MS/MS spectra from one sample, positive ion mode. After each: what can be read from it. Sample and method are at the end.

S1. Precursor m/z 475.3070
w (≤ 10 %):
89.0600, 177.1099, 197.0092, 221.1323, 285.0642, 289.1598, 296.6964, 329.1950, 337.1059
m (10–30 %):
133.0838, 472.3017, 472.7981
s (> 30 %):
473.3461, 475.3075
Tentative composition C28H43O6+. The call may need more than this one scan. tR 438 s.

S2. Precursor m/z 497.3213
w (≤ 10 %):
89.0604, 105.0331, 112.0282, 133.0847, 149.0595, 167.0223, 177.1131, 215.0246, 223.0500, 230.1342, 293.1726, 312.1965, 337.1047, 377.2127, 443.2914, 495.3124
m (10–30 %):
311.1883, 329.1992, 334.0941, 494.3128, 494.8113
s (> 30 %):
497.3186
Mass differences fit 3 H2O to 443.2914. Low-mass fragments fit 89.0604 C4H9O2+. tR 439 s.

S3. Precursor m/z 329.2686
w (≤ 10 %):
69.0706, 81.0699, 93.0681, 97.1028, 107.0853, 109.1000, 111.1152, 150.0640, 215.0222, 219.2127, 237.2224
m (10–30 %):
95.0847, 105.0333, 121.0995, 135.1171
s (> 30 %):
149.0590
Low-mass fragments fit 107.0853 C8H11+, 81.0699 C6H9+, 69.0706 C5H9+. tR 441 s.

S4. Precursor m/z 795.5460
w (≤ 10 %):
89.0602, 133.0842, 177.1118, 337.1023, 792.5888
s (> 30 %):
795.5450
Tentative composition C39H80NaO14+. This ion alone may not settle the call. tR 443 s.

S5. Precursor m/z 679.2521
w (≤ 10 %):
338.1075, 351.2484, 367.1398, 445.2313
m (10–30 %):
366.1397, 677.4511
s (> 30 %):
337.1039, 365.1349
Ranked ion formulas (unconfirmed): C38H40NaO10+ (82% of fragment height). tR 448 s.

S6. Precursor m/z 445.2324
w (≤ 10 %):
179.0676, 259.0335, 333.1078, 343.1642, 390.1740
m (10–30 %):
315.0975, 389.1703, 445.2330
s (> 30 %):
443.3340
Tentative composition C20H39NaO7P+. Much of the strong signal is not assigned to this ion. tR 450 s.

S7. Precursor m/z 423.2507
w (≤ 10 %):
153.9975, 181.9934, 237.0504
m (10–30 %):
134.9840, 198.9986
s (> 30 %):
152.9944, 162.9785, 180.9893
[M+H]+ of C20H39O7P; best candidate, uncertain: dibutyl 2-dibutoxyphosphorylbutanedioate, CCCCOC(=O)CC(C(=O)OCCCC)P(=O)(OCCCC)OCCCC. Likely class: Organic phosphonic acids and derivatives. tR 451 s.
Structure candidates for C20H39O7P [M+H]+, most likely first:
- dibutyl 2-dibutoxyphosphorylbutanedioate, CCCCOC(=O)CC(C(=O)OCCCC)P(=O)(OCCCC)OCCCC: 64%
- none of these: 36%
Peak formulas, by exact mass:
- 134.9840: C3H4O4P+
- 152.9944: C3H6O5P+
- 162.9785: C4H4O5P+
- 180.9893: C4H6O6P+
- 198.9986: C4H8O7P+

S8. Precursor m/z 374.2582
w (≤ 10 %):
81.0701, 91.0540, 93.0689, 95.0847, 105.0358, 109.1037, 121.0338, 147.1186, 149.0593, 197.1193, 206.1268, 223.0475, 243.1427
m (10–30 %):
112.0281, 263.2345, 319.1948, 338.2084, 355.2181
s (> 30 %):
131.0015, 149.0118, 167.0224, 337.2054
Low-mass fragments fit 91.0540 C7H7+, 81.0701 C6H9+. tR 456 s.

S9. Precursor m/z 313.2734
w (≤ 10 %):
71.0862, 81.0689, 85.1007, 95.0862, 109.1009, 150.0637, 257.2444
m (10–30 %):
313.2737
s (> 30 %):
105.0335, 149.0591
Ion formula C19H37O3+; adduct and structure open. This scan alone may not settle the call. tR 470 s.

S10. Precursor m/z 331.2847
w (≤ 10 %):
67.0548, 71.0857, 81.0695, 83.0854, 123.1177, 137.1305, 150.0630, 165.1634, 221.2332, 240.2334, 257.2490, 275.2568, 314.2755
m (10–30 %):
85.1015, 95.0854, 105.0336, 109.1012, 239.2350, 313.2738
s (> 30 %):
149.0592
Ion formula C19H39O4+; adduct and structure open. This scan alone may not settle the call. tR 473 s.

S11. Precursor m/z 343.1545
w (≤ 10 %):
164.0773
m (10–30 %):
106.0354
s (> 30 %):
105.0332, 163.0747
[M+H]+ of C20H22O5; best candidate, uncertain: Di(propylene glycol) dibenzoate, CC(COCC(C)OC(=O)c1ccccc1)OC(=O)c1ccccc1. tR 493 s.
Structure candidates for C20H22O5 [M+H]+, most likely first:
- Di(propylene glycol) dibenzoate, CC(COCC(C)OC(=O)c1ccccc1)OC(=O)c1ccccc1: 61%
- 2-(2-benzoyloxypropoxy)propyl benzoate, CC(COC(=O)c1ccccc1)OCC(C)OC(=O)c1ccccc1: 11%
- 3-(3-benzoyloxypropoxy)propyl benzoate, O=C(OCCCOCCCOC(=O)c1ccccc1)c1ccccc1: 10%
- 2-(1-benzoyloxypropan-2-yloxy)propyl benzoate, CC(COC(=O)c1ccccc1)OC(C)COC(=O)c1ccccc1: 9%
- none of these: 9%
Peak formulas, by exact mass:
- 105.0332: C7H5O+
- 163.0747: C10H11O2+ loss of C10H12O3

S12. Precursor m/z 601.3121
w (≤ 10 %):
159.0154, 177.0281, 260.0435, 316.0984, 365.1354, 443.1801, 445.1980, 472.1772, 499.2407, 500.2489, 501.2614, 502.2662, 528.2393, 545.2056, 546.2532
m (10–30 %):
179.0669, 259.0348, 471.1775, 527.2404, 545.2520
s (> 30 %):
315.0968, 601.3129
C28H51NaO10P+; most likely C28H51O10P as [M+Na]+. No structure assigned. tR 495 s.
Peak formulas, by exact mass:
- 177.0281: C4H11NaO4P+
- 179.0669: C8H12NaO3+
- 443.1801: C19H33NaO8P+ loss of C9H18O2
- 471.1775: C20H33NaO9P+ loss of C8H18O
- 499.2407: C23H41NaO8P+ loss of C5H10O2
- 527.2404: C24H41NaO9P+ loss of C4H10O
- 545.2520: C24H43NaO10P+ loss of C4H8
- 601.3129: precursor

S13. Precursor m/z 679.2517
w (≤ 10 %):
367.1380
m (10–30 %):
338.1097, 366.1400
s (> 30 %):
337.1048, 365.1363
Ranked ion formulas (unconfirmed): C40H39O10+ (95% of fragment height). tR 499 s.

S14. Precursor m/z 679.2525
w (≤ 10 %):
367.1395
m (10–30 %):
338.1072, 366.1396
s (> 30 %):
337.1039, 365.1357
Ranked ion formulas (unconfirmed): C40H39O10+ (93% of fragment height). tR 529 s.

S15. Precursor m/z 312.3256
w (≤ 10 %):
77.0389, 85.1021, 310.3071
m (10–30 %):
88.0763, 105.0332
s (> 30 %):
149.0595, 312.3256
Ion formula C20H42NO+; adduct and structure open. This scan alone may not settle the call. tR 533 s.

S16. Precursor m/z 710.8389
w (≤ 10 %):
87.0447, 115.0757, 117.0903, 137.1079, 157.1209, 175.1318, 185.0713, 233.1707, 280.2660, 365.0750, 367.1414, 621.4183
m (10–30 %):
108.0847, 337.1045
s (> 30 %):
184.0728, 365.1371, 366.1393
Low-mass fragments fit 137.1079 C8H13N2+, 87.0447 C4H7O2+. tR 536 s.

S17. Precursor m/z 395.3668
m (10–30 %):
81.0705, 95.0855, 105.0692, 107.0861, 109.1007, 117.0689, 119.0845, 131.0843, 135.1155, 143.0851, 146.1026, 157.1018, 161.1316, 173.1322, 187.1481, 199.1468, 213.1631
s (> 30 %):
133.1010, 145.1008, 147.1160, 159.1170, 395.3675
Tentative composition C29H47+. Likely class: Steroids and steroid derivatives. tR 555 s.
Structure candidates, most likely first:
- Ikshusterol, CCC(CCC(C)C1CCC2C3C(O)C=C4CC(O)CCC4(C)C3CCC12C)C(C)C as [M+H-2H2O]+: 19%
- Stigmast-4-ene-3,6-diol, CCC(CCC(C)C1CCC2C3CC(O)C4=CC(O)CCC4(C)C3CCC12C)C(C)C as [M+H-2H2O]+: 4%
- CCC(CCC(C)C1CCC2C3C=CC4=CC=CCC4(C)C3CCC12C)C(C)C as [M+H]+: 4%
- none of these: 73%
Peak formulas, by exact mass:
- 81.0705: C6H9+
- 95.0855: C7H11+
- 105.0692: C8H9+
- 107.0861: C8H11+
- 109.1007: C8H13+
- 117.0689: C9H9+
- 119.0845: C9H11+
- 131.0843: C10H11+
- 133.1010: C10H13+
- 135.1155: C10H15+
- 143.0851: C11H11+
- 145.1008: C11H13+
- 147.1160: C11H15+
- 157.1018: C12H13+
- 159.1170: C12H15+
- 161.1316: C12H17+
- 173.1322: C13H17+
- 187.1481: C14H19+
- 199.1468: C15H19+ loss of C14H28
- 213.1631: C16H21+ loss of C13H26
- 395.3675: precursor

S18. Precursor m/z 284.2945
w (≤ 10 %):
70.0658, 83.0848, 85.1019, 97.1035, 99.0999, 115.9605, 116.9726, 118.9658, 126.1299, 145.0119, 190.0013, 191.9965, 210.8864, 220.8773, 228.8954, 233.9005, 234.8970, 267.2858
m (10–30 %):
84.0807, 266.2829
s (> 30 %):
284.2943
C18H38NO+; most likely C18H37NO as [M+H]+. No structure assigned. tR 556 s.

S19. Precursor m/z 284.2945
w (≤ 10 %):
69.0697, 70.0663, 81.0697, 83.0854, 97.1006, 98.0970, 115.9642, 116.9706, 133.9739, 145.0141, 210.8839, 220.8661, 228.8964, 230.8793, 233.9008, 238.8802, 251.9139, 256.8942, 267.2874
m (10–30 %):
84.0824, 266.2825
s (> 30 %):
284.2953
C18H38NO+; most likely C18H37NO as [M+H]+. No structure assigned. tR 558 s.

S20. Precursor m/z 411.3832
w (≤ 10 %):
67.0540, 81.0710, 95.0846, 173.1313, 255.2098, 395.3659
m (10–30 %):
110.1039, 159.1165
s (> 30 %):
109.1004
C26H51O3+; most likely C26H50O3 as [M+H]+. No structure assigned. This scan alone may not settle the call. tR 558 s.
Peak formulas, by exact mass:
- 81.0710: C6H9+
- 109.1004: C8H13+
- 159.1165: C12H15+

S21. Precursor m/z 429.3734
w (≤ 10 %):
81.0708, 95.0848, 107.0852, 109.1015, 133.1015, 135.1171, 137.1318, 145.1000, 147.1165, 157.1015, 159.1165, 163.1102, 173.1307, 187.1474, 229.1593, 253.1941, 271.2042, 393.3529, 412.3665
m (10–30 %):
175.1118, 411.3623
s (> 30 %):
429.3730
[M+H]+ of C29H48O2; a weak lead is CCC(CCC(C)C1CCC2C3C(=O)C=C4CC(O)CCC4(C)C3CCC12C)C(C)C or something close to it. Likely class: Steroids and steroid derivatives. tR 566 s.
Structure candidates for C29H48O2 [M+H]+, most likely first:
- CCC(CCC(C)C1CCC2C3C(=O)C=C4CC(O)CCC4(C)C3CCC12C)C(C)C: 24%
- 6alpha-hydroxystigmast-4-en-3-one, CCC(CCC(C)C1CCC2C3CC(O)C4=CC(=O)CCC4(C)C3CCC12C)C(C)C: 10%
- CCC(CCC(C)C1CCC2C3C(C=O)=C4CC(O)CCC4(C)C3CCC12C)C(C)C: 5%
- none of these: 61%
Peak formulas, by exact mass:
- 81.0708: C6H9+
- 95.0848: C7H11+
- 107.0852: C8H11+
- 109.1015: C8H13+
- 133.1015: C10H13+
- 135.1171: C10H15+
- 137.1318: C10H17+
- 145.1000: C11H13+
- 147.1165: C11H15+
- 157.1015: C12H13+
- 159.1165: C12H15+
- 175.1118: C12H15O+
- 187.1474: C14H19+
- 229.1593: C16H21O+
- 271.2042: C19H27O+ loss of C10H22O
- 393.3529: C29H45+ loss of 2 H2O
- 411.3623: C29H47O+ loss of H2O
- 429.3730: precursor

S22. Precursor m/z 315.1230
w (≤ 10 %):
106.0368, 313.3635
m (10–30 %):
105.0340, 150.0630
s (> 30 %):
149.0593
[M+H]+ of C18H18O5; probably Diethylene glycol dibenzoate, O=C(OCCOCCOC(=O)c1ccccc1)c1ccccc1 or a near isomer. tR 573 s.
Structure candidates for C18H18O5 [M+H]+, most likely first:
- Diethylene glycol dibenzoate, O=C(OCCOCCOC(=O)c1ccccc1)c1ccccc1: 42%
- none of these: 58%
Peak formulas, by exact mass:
- 105.0340: C7H5O+
- 149.0593: C9H9O2+ loss of C9H10O3

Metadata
Organism or sample type: Homo sapiens
MS platform: maXis
Preparation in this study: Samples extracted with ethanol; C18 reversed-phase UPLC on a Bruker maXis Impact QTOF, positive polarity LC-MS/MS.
Method: C18 RP-UPLC maXis Impact positive mode
Material: feces
Clinical group: healthy late preterm infant
Keywords: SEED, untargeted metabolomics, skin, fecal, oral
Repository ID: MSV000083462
